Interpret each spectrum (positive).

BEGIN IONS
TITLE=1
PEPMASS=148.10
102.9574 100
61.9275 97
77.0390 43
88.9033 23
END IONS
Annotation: Likely inorganic or metal-containing ion. This scan alone may not settle the call. Observed at 402 s.

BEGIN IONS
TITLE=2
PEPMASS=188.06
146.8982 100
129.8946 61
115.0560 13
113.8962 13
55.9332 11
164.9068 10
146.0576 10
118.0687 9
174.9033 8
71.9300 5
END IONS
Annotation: Likely inorganic or metal-containing ion. This scan alone may not settle the call. The spectrum may be mixed. Observed at 402 s.

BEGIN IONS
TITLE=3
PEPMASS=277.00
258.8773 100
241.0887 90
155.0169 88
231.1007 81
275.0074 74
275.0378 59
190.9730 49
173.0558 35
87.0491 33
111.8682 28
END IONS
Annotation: Likely inorganic or metal-containing ion. This scan alone may not settle the call. Observed at 403 s.

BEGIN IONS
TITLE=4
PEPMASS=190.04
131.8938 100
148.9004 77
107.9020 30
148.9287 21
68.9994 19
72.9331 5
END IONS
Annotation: Likely inorganic or metal-containing ion. Observed at 404 s.

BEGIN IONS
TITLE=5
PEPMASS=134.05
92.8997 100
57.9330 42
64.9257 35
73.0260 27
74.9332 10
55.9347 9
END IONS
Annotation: Likely inorganic or metal-containing ion. Observed at 405 s.

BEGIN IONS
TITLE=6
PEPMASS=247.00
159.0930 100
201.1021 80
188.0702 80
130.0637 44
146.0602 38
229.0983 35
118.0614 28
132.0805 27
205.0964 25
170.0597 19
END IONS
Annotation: Not annotated. Observed at 401 s.

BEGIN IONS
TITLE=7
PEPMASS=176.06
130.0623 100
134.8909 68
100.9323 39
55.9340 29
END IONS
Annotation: Likely inorganic or metal-containing ion. This scan alone may not settle the call. Observed at 404 s.

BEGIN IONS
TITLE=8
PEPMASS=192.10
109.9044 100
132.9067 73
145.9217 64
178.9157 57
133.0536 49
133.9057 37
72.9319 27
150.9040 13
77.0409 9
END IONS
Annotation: Likely inorganic or metal-containing ion. This scan alone may not settle the call. Observed at 402 s.

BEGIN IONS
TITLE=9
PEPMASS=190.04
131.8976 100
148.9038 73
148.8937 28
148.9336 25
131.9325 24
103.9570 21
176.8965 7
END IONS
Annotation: Likely inorganic or metal-containing ion. Observed at 402 s.

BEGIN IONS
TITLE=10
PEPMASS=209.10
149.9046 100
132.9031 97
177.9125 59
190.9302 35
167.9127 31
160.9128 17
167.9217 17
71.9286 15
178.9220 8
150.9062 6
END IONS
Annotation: Likely inorganic or metal-containing ion. Observed at 406 s.

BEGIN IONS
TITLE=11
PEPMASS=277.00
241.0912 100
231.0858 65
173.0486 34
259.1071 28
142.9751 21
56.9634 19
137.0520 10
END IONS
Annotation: Likely inorganic or metal-containing ion. This scan alone may not settle the call. Observed at 406 s.

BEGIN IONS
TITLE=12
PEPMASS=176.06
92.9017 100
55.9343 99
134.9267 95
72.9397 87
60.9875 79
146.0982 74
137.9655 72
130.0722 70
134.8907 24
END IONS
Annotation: Likely inorganic or metal-containing ion. This scan alone may not settle the call. The spectrum may be mixed. Observed at 402 s.

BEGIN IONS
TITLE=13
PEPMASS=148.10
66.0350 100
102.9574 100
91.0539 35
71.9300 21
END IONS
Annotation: Likely inorganic or metal-containing ion. This scan alone may not settle the call. Observed at 405 s.

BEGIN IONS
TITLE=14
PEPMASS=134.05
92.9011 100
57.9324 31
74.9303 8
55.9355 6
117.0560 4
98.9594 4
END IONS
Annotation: Likely inorganic or metal-containing ion. Observed at 402 s.

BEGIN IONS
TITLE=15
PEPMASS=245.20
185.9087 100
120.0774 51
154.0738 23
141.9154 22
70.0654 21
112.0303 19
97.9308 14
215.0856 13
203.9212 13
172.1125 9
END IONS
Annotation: Likely inorganic or metal-containing ion. This scan alone may not settle the call. Observed at 406 s.

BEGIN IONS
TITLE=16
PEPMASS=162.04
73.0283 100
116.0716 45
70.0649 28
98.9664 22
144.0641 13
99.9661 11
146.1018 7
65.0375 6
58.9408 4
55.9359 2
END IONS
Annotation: Unknown. Observed at 407 s.

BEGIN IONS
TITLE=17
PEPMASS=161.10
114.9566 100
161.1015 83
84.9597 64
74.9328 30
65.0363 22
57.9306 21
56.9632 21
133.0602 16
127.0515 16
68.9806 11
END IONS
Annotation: Likely inorganic or metal-containing ion. Observed at 405 s.

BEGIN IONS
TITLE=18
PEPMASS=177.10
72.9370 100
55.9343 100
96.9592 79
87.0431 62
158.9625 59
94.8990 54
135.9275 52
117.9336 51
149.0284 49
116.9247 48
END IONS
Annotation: Likely inorganic or metal-containing ion. Observed at 403 s.

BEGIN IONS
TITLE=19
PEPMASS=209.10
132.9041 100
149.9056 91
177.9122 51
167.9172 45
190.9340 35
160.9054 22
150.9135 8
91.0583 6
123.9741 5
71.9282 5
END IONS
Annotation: Likely inorganic or metal-containing ion. Observed at 404 s.

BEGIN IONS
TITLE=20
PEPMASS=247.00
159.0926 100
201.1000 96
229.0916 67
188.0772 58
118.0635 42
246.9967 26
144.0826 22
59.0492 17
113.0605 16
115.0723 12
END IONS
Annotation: Unknown. Observed at 404 s.

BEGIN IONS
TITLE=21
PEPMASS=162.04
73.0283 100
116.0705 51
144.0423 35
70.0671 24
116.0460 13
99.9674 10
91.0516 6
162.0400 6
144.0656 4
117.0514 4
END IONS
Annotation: No annotation. Observed at 402 s.

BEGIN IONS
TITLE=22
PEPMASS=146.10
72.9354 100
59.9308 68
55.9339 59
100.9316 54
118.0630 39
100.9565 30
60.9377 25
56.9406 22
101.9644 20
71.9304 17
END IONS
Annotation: Likely inorganic or metal-containing ion. Observed at 403 s.

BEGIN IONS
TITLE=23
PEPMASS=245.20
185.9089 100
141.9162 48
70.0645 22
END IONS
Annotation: Likely inorganic or metal-containing ion. This scan alone may not settle the call. Observed at 401 s.

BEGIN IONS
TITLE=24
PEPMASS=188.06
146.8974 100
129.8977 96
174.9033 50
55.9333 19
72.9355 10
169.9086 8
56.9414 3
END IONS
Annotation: Likely inorganic or metal-containing ion. Observed at 404 s.

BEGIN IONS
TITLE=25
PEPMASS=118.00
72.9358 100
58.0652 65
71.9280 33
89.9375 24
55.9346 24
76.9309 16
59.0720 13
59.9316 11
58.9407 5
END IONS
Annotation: Likely inorganic or metal-containing ion. Observed at 405 s.

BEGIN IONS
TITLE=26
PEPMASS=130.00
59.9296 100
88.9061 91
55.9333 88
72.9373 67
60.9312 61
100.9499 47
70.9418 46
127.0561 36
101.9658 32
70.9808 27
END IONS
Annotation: Likely inorganic or metal-containing ion. This scan alone may not settle the call. Observed at 403 s.

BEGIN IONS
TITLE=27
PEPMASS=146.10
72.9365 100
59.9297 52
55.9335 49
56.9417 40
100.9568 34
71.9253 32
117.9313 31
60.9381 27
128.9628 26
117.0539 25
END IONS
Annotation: Likely inorganic or metal-containing ion. Observed at 405 s.

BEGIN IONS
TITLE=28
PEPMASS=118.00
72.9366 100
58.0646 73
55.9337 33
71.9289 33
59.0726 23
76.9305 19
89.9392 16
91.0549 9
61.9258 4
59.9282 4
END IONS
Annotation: Likely inorganic or metal-containing ion. Observed at 403 s.

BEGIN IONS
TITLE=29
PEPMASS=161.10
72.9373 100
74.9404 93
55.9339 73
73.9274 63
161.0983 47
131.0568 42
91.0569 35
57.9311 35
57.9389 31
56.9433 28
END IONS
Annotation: Likely inorganic or metal-containing ion. This scan alone may not settle the call. Observed at 403 s.

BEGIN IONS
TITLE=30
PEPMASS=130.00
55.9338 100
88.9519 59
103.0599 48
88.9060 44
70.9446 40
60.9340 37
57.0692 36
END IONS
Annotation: Likely inorganic or metal-containing ion. This scan alone may not settle the call. Observed at 406 s.

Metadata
Species: Mus musculus
Acquired on: ABI Sciex 5600 TripleTOF
Material: serum
Treatment: untreated control
Genotype: wild type
This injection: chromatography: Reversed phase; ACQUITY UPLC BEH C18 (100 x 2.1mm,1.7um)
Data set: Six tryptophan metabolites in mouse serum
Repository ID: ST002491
